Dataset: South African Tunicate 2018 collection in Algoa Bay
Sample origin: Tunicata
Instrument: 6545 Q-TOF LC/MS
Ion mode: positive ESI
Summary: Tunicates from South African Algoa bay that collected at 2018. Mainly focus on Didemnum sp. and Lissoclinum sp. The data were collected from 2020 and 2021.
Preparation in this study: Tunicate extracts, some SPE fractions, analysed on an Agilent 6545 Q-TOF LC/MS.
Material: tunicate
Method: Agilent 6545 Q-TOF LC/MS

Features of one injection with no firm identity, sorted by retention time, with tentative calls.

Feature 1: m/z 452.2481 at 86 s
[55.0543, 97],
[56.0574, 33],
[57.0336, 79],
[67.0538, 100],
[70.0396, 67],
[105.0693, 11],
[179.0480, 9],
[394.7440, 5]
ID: Formula candidates: C25H34N5OS+, score 0.26. Low-mass fragments fit 105.0693 C8H9+, 70.0396 C2H4N3+, 67.0538 C5H7+, 57.0336 C3H5O+, 55.0543 C4H7+.

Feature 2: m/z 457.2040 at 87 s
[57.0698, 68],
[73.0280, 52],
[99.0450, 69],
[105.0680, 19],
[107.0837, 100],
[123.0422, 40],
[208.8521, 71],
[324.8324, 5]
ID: Low-mass fragments fit 73.0280 C3H5O2+, 57.0698 C4H9+.

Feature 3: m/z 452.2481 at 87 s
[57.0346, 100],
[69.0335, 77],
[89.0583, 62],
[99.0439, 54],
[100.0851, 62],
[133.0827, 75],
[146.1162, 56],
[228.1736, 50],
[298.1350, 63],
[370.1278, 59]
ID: Low-mass fragments fit 69.0335 C4H5O+.

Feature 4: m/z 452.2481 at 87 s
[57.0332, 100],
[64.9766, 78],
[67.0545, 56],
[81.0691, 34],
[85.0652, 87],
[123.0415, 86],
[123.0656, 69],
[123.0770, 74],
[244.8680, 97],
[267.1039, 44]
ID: Low-mass fragments fit 85.0652 C5H9O+, 81.0691 C6H9+, 67.0545 C5H7+, 57.0332 C3H5O+.

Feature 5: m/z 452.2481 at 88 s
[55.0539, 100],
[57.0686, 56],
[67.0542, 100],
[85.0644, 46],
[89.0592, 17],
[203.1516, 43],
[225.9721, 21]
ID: Low-mass fragments fit 89.0592 C4H9O2+, 67.0542 C5H7+, 55.0539 C4H7+. Possible markers: 89.0592 (polyethylene glycol unit).

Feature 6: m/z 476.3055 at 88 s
[69.0681, 50],
[89.0588, 86] C4H9O2+ (*CCOCCO),
[109.0648, 62] C7H9O+,
[111.0800, 40] C7H11O+,
[133.0861, 100] C6H13O3+ (*CCOCCOCCO),
[176.0803, 36],
[197.0753, 34],
[381.1092, 36],
[459.2734, 50],
[460.7870, 30]
ID: Likely decaethylene glycol, OCCOCCOCCOCCOCCOCCOCCOCCOCCOCCO (C20H42O11, [M+NH4]+). Confidence 0.87.
Ranked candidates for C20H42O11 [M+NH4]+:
- decaethylene glycol, OCCOCCOCCOCCOCCOCCOCCOCCOCCOCCO (0.87)
- none of these (0.13)

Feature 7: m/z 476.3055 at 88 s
[59.0490, 22] C3H7O+,
[89.0590, 100] C4H9O2+ (*CCOCCO),
[137.0580, 4],
[154.0553, 7],
[168.9256, 11],
[197.0756, 22],
[279.8253, 10],
[365.7604, 5]
ID: Likely decaethylene glycol, OCCOCCOCCOCCOCCOCCOCCOCCOCCOCCO (C20H42O11, [M+NH4]+). Confidence 0.75.
Ranked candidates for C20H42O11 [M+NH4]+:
- decaethylene glycol, OCCOCCOCCOCCOCCOCCOCCOCCOCCOCCO (0.75)
- none of these (0.25)

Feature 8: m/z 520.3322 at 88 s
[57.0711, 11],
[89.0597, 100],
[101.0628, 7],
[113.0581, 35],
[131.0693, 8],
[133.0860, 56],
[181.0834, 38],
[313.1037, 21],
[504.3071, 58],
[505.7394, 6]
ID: Likely undecaethylene glycol, OCCOCCOCCOCCOCCOCCOCCOCCOCCOCCOCCO (C22H46O12, [M+NH4]+).

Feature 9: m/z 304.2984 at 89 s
[58.0648, 28] C3H8N+,
[58.9606, 10],
[74.9344, 14],
[79.0534, 20] C6H7+,
[91.0541, 100] C7H7+,
[160.0161, 8],
[178.9184, 31],
[182.9273, 21]
ID: Likely Benzododecinium, CCCCCCCCCCCC[N+](C)(C)Cc1ccccc1 or a close isomer (C21H38N, [M]+). A better scan would help confirm this. Confidence 0.82.
Ranked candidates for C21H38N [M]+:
- Benzododecinium, CCCCCCCCCCCC[N+](C)(C)Cc1ccccc1 (0.82)
- none of these (0.18)

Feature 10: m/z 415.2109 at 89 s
[89.0588, 35],
[117.0349, 11],
[119.0852, 100] C9H11+,
[120.0880, 9],
[123.0431, 16] C7H7O2+,
[125.0561, 20],
[132.1016, 12],
[137.0575, 13],
[225.1060, 11],
[355.7758, 16]
ID: Ion formula probably C24H31O6+. A better scan would help confirm this. Confidence 0.90.
Ranked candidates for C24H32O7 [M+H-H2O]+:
- Schizandrin, COc1cc2c(c(OC)c1OC)-c1c(cc(OC)c(OC)c1OC)CC(C)(O)C(C)C2 (0.24)
- none of these (0.76)

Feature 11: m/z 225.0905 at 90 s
[51.0229, 9] C4H3+,
[55.9337, 21],
[70.0756, 8],
[77.0391, 100] C6H5+,
[113.0389, 15] C9H5+,
[132.9554, 4],
[148.8964, 11],
[152.0605, 8],
[168.0799, 9],
[195.1015, 20]
ID: Ion formula probably C15H13O2+. Confidence 0.66.
Ranked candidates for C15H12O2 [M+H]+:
- Dibenzoylmethane, O=C(CC(=O)c1ccccc1)c1ccccc1 (0.29)
- Flavanone, O=C1CC(c2ccccc2)Oc2ccccc21 (0.03)
- 3-phenoxy-1H-inden-1-ol, OC1C=C(Oc2ccccc2)c2ccccc21 (0.03)
- none of these (0.65)

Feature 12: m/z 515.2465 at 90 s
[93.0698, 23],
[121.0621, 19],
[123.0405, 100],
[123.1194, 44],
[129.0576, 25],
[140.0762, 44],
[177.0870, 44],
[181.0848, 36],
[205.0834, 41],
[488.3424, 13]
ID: Low-mass fragments fit 93.0698 C7H9+.

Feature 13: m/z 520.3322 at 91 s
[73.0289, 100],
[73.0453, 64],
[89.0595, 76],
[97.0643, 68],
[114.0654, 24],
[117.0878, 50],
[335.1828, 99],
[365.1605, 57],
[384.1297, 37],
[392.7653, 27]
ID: Composition C22H50NO12+; not identified further. A better scan would help confirm this. Much of the strong signal is not assigned to this ion.

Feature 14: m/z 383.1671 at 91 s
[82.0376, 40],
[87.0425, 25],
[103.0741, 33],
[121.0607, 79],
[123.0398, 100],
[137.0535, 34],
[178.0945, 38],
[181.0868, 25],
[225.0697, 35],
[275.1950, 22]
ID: Ion formula probably C17H28NaO8+. Another ion of the same compound would help confirm this. Much of the strong signal is not assigned to this ion.

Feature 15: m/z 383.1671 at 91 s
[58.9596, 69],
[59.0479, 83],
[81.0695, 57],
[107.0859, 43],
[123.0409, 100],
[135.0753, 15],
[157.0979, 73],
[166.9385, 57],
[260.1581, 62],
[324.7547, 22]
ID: Ion formula probably C17H28NaO8+. Another ion of the same compound would help confirm this.

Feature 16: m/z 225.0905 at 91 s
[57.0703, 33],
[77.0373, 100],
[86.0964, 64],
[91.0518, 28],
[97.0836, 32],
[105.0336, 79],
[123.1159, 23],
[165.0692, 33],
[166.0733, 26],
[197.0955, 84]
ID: Losses from the precursor: CO to 197.0955, C2H4O2 to 165.0692. Low-mass fragments fit 86.0964 C5H12N+, 57.0703 C4H9+. Possible markers: 86.0964 (leucine or isoleucine immonium).

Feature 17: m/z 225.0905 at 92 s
[55.0541, 10] C4H7+,
[72.0793, 13],
[77.0385, 100] C6H5+,
[78.0402, 5],
[79.0534, 12] C6H7+,
[92.0554, 13],
[96.0189, 13],
[105.0331, 56] C7H5O+,
[120.0798, 5],
[165.0675, 13]
ID: Likely formula C15H12O2 ([M+H]+, ion C15H13O2+). Confidence 0.81.
Ranked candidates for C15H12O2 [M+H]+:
- Dibenzoylmethane, O=C(CC(=O)c1ccccc1)c1ccccc1 (0.44)
- 2-Hydroxychalcone, O=C(C=Cc1ccccc1O)c1ccccc1 (0.04)
- Isoflavanone, O=C1c2ccccc2OCC1c1ccccc1 (0.04)
- none of these (0.48)

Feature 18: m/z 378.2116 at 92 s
[55.0552, 26],
[57.0344, 26] C3H5O+,
[58.0404, 26],
[59.0492, 100] C3H7O+,
[72.0553, 17],
[84.0566, 28],
[85.0650, 36] C5H9O+,
[97.0627, 25],
[98.0677, 23],
[177.1121, 15] C8H17O4+
ID: Ion formula probably C17H32NO8+. A better scan would help confirm this. Confidence 0.79.

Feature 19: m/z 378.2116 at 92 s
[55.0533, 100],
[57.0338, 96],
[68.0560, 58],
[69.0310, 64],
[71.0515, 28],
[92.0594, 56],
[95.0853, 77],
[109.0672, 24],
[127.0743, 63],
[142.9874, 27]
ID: Ion formula probably C17H32NO8+. A better scan would help confirm this.

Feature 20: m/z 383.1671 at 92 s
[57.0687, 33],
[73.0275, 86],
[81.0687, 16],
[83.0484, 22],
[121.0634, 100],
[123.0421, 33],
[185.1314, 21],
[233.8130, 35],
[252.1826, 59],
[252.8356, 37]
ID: Ion formula probably C17H28NaO8+. Another ion of the same compound would help confirm this.

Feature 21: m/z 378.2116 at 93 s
[56.0589, 48],
[57.0323, 56],
[71.0487, 57] C4H7O+,
[73.0663, 70],
[74.0372, 57],
[81.0691, 37] C6H9+,
[89.0592, 82] C4H9O2+,
[97.0645, 100] C6H9O+,
[99.0437, 51] C5H7O2+,
[114.0632, 40]
ID: Ion formula probably C17H32NO8+. Confidence 0.59.

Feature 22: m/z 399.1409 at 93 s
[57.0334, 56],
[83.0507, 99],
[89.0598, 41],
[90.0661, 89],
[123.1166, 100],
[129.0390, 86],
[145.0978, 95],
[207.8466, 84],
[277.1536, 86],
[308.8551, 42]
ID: Ion formula probably C20H24NaO7+. A better scan would help confirm this.

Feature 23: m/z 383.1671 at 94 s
[67.0553, 6],
[95.0838, 22],
[121.0618, 100] C6H10NaO+,
[135.0779, 7] C7H12NaO+,
[163.0719, 27] C8H12NaO2+,
[176.1115, 19],
[179.0998, 13],
[279.8086, 7],
[293.2129, 31]
ID: Ion formula probably C17H28NaO8+. Another ion of the same compound would help confirm this. Confidence 0.78.

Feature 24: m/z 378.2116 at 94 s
[55.0538, 48] C4H7+,
[57.0341, 100] C3H5O+,
[95.0498, 40] C6H7O+,
[97.0639, 83] C6H9O+,
[99.0436, 82] C5H7O2+,
[102.0658, 40],
[111.0801, 43] C7H11O+,
[113.0585, 66],
[131.0685, 76],
[143.1007, 79]
ID: Ion formula probably C17H32NO8+. Confidence 0.59.

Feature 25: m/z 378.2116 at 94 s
[55.0181, 100] C3H3O+,
[55.0538, 89] C4H7+,
[73.0666, 56],
[83.0490, 47] C5H7O+,
[85.0631, 53],
[97.0633, 56],
[99.0434, 65] C5H7O2+,
[105.0701, 58] C8H9+,
[174.8950, 42],
[200.1143, 41]
ID: Ion formula probably C17H32NO8+. Confidence 0.68.

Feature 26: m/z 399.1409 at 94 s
[57.0701, 44] C4H9+,
[123.0406, 27] C5H8NaO2+,
[133.0858, 51] C6H13O3+,
[137.0348, 100],
[137.0571, 96] C6H10NaO2+,
[139.0152, 55],
[175.0947, 43],
[194.0693, 90] C12H11NaO+•,
[211.0932, 44] C9H16NaO4+,
[267.0815, 41]
ID: Ion formula probably C20H24NaO7+. Confidence 0.79.

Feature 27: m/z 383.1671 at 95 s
[79.0551, 73] C6H7+,
[95.0440, 24],
[103.0414, 24],
[121.0609, 62],
[123.0799, 33] C8H11O+,
[124.0486, 100],
[135.0774, 20] C7H12NaO+,
[177.0884, 66] C9H14NaO2+,
[295.8620, 80],
[369.1115, 12]
ID: Ion formula probably C17H28NaO8+. Another ion of the same compound would help confirm this. Confidence 0.68.

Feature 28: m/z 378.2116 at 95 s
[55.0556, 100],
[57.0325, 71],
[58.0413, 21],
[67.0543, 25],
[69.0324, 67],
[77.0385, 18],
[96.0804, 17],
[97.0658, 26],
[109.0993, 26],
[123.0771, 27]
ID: Ion formula probably C17H32NO8+. A better scan would help confirm this.

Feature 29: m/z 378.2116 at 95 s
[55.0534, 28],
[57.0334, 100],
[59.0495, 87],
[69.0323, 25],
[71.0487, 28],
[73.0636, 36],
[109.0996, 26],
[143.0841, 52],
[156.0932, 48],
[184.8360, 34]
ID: Ion formula probably C17H32NO8+. A better scan would help confirm this.

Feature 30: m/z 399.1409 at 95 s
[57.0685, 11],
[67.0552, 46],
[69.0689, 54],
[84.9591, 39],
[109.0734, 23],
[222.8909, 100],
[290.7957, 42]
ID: Ion formula probably C20H24NaO7+. A better scan would help confirm this. Much of the strong signal is not assigned to this ion.

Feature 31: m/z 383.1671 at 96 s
[80.0221, 15],
[121.0617, 100] C6H10NaO+,
[122.0656, 29],
[123.0424, 18] C5H8NaO2+,
[124.0461, 13],
[135.0772, 28] C7H12NaO+,
[137.0559, 43],
[138.0610, 17],
[164.0818, 21],
[179.0672, 25] C8H12NaO3+
ID: Ion formula probably C17H28NaO8+. Another ion of the same compound would help confirm this. Confidence 0.78.

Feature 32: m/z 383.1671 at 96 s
[81.0314, 20] C3H6NaO+,
[81.0702, 29] C6H9+,
[87.0446, 17] C4H7O2+,
[121.0624, 100] C6H10NaO+,
[123.0384, 27],
[137.0580, 27] C6H10NaO2+,
[156.8895, 30],
[163.0737, 24] C8H12NaO2+,
[220.8793, 15],
[295.1482, 17]
ID: Ion formula probably C17H28NaO8+. Another ion of the same compound would help confirm this. Confidence 0.77.

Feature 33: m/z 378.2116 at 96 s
[55.0554, 44],
[57.0325, 80] C3H5O+,
[67.0531, 58],
[71.0487, 38] C4H7O+,
[73.0639, 100] C4H9O+,
[85.0270, 37],
[91.0544, 33] C7H7+,
[95.0498, 37] C6H7O+,
[123.0803, 36] C8H11O+,
[231.8250, 35]
ID: Ion formula probably C17H32NO8+. Confidence 0.68.

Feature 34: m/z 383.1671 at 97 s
[121.0620, 65] C6H10NaO+,
[122.0643, 47],
[123.0410, 100] C5H8NaO2+,
[135.0759, 31],
[136.0473, 20],
[137.0564, 82] C6H10NaO2+,
[139.0714, 15],
[164.0785, 25],
[179.0680, 27] C8H12NaO3+,
[338.1624, 15]
ID: Ion formula probably C17H28NaO8+. Another ion of the same compound would help confirm this. Confidence 0.79.
